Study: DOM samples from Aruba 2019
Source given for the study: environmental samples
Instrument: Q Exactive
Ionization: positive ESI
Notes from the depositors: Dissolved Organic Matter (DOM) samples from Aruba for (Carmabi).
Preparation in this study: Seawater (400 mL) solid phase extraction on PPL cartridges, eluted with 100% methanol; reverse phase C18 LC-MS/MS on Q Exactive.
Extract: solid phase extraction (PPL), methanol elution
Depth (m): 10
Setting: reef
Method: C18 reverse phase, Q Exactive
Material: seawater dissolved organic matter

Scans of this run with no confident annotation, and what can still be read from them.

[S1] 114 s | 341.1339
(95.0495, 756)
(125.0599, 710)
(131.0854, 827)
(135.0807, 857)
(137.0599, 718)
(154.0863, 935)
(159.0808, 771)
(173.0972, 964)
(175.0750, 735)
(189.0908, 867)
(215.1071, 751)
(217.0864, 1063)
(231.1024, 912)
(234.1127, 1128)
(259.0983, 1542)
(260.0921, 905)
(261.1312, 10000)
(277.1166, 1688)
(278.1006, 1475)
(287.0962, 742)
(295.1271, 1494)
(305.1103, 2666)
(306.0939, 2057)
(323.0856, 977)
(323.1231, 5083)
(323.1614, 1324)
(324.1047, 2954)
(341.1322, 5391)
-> Precursor loses H2O to 323.1231. By mass alone: 154.0863 C8H12NO2+, 137.0599 C8H9O2+, 135.0807 C9H11O+, 131.0854 C10H11+, 125.0599 C7H9O2+, 95.0495 C6H7O+. No formula scored well. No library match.

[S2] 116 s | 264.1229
(85.0653, 190) "C5H9O+"
(95.0496, 195) "C6H7O+"
(104.0708, 174) "C4H10NO2+"
(105.0700, 215) "C8H9+"
(132.0810, 190) "C9H10N+"
(133.0648, 229) "C9H9O+"
(150.0916, 406) "C9H12NO+"
(151.0754, 162) "C9H11O2+"
(155.0702, 169) "C8H11O3+"
(160.1124, 302) "C11H14N+"
(168.0575, 1108) "C12H8O+•"
(169.0410, 468)
(183.0650, 157) "C9H11O4+"
(186.0678, 218) "C12H10O2+•"
(200.1069, 201) "C13H14NO+"
(202.1226, 173) "C13H16NO+"
(204.1021, 192) "C12H14NO2+"
(204.1386, 146)
(210.0683, 276) "C14H10O2+•"
(211.0608, 152)
(218.1170, 537) "C13H16NO2+"
(220.1335, 198) "C13H18NO2+"
(228.1021, 164) "C14H14NO2+"
(229.0012, 200)
(229.0709, 247)
(246.1115, 1768)
(246.1474, 275)
(264.1234, 10000) "precursor"
-> Ion formula C14H18NO4+; adduct and structure open. Estimated probability 0.99.

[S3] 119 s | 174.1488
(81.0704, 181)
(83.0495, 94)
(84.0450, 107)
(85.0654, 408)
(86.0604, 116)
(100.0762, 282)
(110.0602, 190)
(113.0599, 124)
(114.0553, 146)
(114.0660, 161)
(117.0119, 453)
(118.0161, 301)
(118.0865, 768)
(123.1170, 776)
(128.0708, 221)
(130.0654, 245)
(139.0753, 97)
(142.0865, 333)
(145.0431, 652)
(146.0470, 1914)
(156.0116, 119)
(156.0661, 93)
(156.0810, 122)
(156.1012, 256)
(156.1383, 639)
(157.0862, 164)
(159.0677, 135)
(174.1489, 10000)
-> Ion C9H20NO2+, likely [M+H]+ of C9H19NO2; structure open.

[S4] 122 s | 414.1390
(157.1013, 1547) "C12H13+"
(199.0755, 1504) "C13H11O2+"
(201.0909, 1530) "C13H13O2+"
(215.1066, 1726) "C14H15O2+"
(225.0908, 1727) "C15H13O2+"
(241.0861, 2303) "C15H13O3+"
(243.1023, 2456) "C15H15O3+"
(269.0805, 1603) "C16H13O4+"
(271.0976, 1647) "C16H15O4+"
(287.0915, 2988) "C16H15O5+"
(287.1280, 1678) "C17H19O4+"
(297.1125, 1534)
(305.1033, 2294) "C16H17O6+"
(315.0863, 3770) "C17H15O6+"
(315.1229, 2578)
(333.0976, 5728) "C17H17O7+"
(333.1337, 1686)
(343.0814, 2578) "C18H15O7+"
(343.1192, 2264)
(351.1089, 3647) "C17H19O8+"
(361.0889, 4368)
(361.1319, 4563)
(378.1209, 2139)
(379.1004, 10000)
(379.1406, 2761)
(396.1302, 1952) "C18H22NO9+"
(397.1098, 5747)
(414.1381, 2477) "precursor"
-> Ion C18H24NO10+, likely [M+NH4]+ of C18H20O10; structure open. Estimated probability 0.87.

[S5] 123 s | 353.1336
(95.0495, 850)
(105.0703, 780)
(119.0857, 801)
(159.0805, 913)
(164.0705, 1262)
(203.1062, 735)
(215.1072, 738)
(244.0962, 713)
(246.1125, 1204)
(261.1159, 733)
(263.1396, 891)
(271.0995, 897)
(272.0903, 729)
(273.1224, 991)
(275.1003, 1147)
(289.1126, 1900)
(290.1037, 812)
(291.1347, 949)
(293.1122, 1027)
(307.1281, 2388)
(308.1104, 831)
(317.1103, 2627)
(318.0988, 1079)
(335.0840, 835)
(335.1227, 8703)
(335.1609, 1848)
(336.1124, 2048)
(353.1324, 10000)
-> Precursor loses H2O to 335.1227, CH2O2 to 307.1281, C2H4O2 to 293.1122. By mass alone: 119.0857 C9H11+, 105.0703 C8H9+, 95.0495 C6H7O+. No formula scored well. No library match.

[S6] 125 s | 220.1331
(79.0547, 55) "C6H7+"
(93.0703, 67) "C7H9+"
(97.0651, 97) "C6H9O+"
(106.0234, 65)
(111.0445, 70) "C6H7O2+"
(121.0647, 115) "C8H9O+"
(125.0599, 97) "C7H9O2+"
(138.0546, 56) "C7H8NO2+"
(139.0755, 368) "C8H11O2+"
(140.0702, 95) "C7H10NO2+"
(143.0701, 93)
(146.0964, 106) "C10H12N+"
(149.0593, 100) "C9H9O2+"
(158.0526, 64)
(160.0756, 100) "C10H10NO+"
(160.1115, 65) "C11H14N+"
(162.0911, 83) "C10H12NO+"
(167.0705, 298)
(174.0911, 285) "C11H12NO+"
(174.1273, 230) "C12H16N+"
(175.0858, 58)
(176.1060, 55)
(185.0810, 478)
(202.0852, 427)
(202.1228, 206) "C13H16NO+"
(202.1417, 65)
(203.0914, 90)
(220.1331, 10000) "precursor"
-> Ion C13H18NO2+, likely [M+H]+ of C13H17NO2; structure open. Estimated probability 0.79.

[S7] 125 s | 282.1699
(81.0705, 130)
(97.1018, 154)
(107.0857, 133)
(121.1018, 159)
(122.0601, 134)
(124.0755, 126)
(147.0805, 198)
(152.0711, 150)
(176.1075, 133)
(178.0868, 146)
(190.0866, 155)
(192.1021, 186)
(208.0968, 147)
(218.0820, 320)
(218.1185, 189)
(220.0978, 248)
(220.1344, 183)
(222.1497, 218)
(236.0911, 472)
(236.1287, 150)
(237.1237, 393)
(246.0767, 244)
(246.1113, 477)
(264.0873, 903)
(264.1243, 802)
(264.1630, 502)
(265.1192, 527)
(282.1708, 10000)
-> Ion C15H24NO4+, likely [M+H]+ of C15H23NO4; structure open.

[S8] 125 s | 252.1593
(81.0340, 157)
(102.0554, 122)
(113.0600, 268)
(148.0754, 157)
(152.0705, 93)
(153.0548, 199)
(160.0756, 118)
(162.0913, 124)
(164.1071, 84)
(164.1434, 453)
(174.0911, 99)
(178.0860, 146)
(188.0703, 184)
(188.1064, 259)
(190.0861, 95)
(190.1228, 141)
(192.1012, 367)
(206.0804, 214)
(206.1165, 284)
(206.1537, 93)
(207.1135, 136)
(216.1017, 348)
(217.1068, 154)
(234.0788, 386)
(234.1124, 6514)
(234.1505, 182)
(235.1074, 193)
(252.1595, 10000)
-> Ion formula probably C14H22NO3+.
